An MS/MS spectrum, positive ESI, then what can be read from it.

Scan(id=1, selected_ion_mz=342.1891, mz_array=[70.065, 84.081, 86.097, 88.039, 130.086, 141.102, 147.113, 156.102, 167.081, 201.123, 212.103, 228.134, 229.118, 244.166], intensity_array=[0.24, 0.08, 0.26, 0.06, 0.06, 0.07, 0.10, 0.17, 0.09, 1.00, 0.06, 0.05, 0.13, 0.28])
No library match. Formula: undetermined. Fragments with one fitting formula: 167.081 C8H11N2O2+, 156.102 C8H14NO2+, 147.113 C6H15N2O2+, 141.102 C7H13N2O+, 130.086 C6H12NO2+, 88.039 C3H6NO2+, 86.097 C5H12N+, 84.081 C5H10N+, 70.065 C4H8N+. RT 1.1 min.

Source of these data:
Source: Burkholderia thailandensis
MS platform: impact II
Preparation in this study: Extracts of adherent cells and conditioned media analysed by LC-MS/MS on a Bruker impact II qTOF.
Material: bacterial culture extract
Strain: E264
Title: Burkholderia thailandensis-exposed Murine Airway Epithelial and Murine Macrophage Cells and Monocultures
